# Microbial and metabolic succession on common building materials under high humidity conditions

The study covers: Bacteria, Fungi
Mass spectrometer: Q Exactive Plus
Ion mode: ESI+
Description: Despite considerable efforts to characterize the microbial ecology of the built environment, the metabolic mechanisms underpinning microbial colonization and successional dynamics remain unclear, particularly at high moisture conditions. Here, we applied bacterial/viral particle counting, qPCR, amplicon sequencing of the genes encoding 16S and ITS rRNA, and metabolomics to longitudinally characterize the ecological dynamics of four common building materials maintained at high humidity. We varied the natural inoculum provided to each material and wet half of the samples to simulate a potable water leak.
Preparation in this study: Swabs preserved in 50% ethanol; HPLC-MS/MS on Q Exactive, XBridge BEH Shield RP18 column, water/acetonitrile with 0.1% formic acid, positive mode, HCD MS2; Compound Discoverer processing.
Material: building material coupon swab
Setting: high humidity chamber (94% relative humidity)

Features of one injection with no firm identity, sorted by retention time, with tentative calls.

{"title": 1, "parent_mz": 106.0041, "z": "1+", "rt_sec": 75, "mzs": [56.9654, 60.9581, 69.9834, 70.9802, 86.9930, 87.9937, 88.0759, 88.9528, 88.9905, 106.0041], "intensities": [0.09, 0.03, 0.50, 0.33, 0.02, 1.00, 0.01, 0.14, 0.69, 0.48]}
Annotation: Neutral losses: H2O to 87.9937, 2 H2O to 69.9834. Formula: undetermined. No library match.

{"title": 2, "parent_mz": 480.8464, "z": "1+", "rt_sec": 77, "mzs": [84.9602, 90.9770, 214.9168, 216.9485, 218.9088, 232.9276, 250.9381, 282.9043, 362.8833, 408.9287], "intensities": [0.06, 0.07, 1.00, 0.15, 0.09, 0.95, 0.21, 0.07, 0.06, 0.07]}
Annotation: Reads as inorganic or metal-containing ion. Estimated probability 0.80.

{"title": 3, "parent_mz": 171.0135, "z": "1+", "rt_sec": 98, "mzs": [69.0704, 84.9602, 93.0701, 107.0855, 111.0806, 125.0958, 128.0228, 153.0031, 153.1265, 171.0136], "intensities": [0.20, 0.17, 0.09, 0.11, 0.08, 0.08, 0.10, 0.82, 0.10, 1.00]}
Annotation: Neutral losses: H2O to 153.0031. Formula: undetermined. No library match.

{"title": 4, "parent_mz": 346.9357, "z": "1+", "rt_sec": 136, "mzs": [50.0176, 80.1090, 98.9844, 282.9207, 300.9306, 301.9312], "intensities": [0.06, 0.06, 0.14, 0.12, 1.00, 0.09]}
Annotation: Reads as inorganic or metal-containing ion. Estimated probability 0.80.

{"title": 5, "parent_mz": 188.1274, "z": "1+", "rt_sec": 454, "mzs": [83.0860, 84.9601, 107.0856, 111.0807, 113.9637, 125.0960, 146.9959, 152.1066, 153.0907, 170.1175], "intensities": [0.15, 1.00, 0.43, 0.33, 0.38, 0.42, 0.56, 0.32, 0.66, 0.38], "ion": ["C6H11+ (loss of C3H7NO3)", "", "C8H11+ (loss of CH7NO3)", "C7H11O+ (loss of C2H7NO2)", "", "C8H13O+ (loss of CH5NO2)", "", "C9H14NO+ (loss of 2 H2O)", "C9H13O2+ (loss of H2O + NH3)", "C9H16NO2+ (loss of H2O)"]}
Annotation: Tentative composition C9H18NO3+. Estimated probability 0.82.

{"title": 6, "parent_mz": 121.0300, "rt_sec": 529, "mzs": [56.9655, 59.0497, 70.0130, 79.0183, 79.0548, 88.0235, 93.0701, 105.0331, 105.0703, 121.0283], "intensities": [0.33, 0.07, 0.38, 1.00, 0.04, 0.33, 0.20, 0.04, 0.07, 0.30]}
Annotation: Tentative composition C7H5O2+.

{"title": 7, "parent_mz": 427.3924, "z": "1+", "rt_sec": 604, "mzs": [81.0702, 89.0599, 95.0857, 109.1012, 121.1008, 123.1167, 135.1164, 149.1320, 163.1479, 191.1789], "intensities": [0.53, 0.86, 0.83, 0.91, 0.38, 0.51, 0.45, 1.00, 0.65, 0.41], "ion": ["C6H9+", "", "C7H11+", "C8H13+", "C9H13+", "C9H15+", "C10H15+", "C11H17+", "C12H19+", "C14H23+"]}
Annotation: Likely formula C30H50O ([M+H]+, ion C30H51O+). This scan alone may not settle the call. Estimated probability 0.72.
Possible structures for C30H50O [M+H]+ (probability): Friedelin, CC1C(=O)CCC2C1(C)CCC1C2(C)CCC2(C)C3CC(C)(C)CCC3(C)CCC12C: 0.35 | Germanicol, CC1(C)C=C2C3CCC4C5(C)CCC(O)C(C)(C)C5CCC4(C)C3(C)CCC2(C)CC1: 0.06 | CC1C(=O)CCC2C1(C)CCC1(C)C3(C)CCC4(C)CCC(C)(C)CC4C3CCC21C: 0.03 | other: 0.56

{"title": 8, "parent_mz": 663.4512, "z": "1+", "rt_sec": 641, "mzs": [148.8116, 235.8789, 246.9079, 383.1363, 399.8213, 439.2037, 440.2063, 495.2643, 496.2677, 551.3303], "intensities": [0.05, 0.05, 0.05, 0.07, 0.05, 0.53, 0.06, 1.00, 0.27, 0.10], "ion": ["", "", "", "", "", "C26H32O4P+", "", "C30H40O4P+ (loss of C12H24)", "", "C34H48O4P+ (loss of C8H16)"]}
Annotation: [M+H]+ of C42H63O4P; probably Tris(2,4-di-tert-butylphenyl)phosphate, CC(C)(C)c1ccc(OP(=O)(Oc2ccc(C(C)(C)C)cc2C(C)(C)C)Oc2ccc(C(C)(C)C)cc2C(C)(C)C)c(C(C)(C)C)c1 or a near isomer. Likely class: Organic phosphoric acids and derivatives. Estimated probability 0.72.
Possible structures for C42H63O4P [M+H]+ (probability): Tris(2,4-di-tert-butylphenyl)phosphate, CC(C)(C)c1ccc(OP(=O)(Oc2ccc(C(C)(C)C)cc2C(C)(C)C)Oc2ccc(C(C)(C)C)cc2C(C)(C)C)c(C(C)(C)C)c1: 0.40 | other: 0.60

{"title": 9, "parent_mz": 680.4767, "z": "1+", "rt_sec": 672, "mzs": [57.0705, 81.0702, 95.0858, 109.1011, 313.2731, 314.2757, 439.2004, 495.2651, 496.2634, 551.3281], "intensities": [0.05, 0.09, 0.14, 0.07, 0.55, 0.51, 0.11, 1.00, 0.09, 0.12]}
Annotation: By mass alone: 109.1011 C8H13+, 95.0858 C7H11+, 81.0702 C6H9+, 57.0705 C4H9+. Formula: undetermined. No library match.

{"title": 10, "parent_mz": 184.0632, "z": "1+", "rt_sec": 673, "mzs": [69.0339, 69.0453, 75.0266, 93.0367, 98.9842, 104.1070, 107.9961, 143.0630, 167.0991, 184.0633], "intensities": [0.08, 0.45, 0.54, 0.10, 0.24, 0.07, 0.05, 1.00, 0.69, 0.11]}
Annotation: By mass alone: 104.1070 C5H14NO+, 69.0453 C3H5N2+. Formula: undetermined. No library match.

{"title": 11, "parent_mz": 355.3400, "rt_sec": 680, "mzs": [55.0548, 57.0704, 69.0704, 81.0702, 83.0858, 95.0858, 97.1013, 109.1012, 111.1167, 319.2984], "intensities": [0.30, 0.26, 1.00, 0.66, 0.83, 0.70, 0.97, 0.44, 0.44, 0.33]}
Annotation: Tentative composition C22H44NO2+. What was isolated is the M+1 isotope of that ion. Estimated probability 0.60.

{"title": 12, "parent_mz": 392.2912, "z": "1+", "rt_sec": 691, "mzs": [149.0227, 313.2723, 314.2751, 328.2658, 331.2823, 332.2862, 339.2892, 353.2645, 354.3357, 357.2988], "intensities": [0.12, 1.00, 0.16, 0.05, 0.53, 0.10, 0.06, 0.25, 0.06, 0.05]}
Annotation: Tentative formulas, best first: C20H43NO4P+ (score 0.22, explains 45%). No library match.

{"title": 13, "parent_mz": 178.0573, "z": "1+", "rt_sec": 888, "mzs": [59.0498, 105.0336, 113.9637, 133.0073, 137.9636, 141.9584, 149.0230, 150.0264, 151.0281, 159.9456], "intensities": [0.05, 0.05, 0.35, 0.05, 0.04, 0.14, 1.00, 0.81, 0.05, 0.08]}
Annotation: Tentative composition C10H9O3+. What was isolated is the M+1 isotope of that ion.
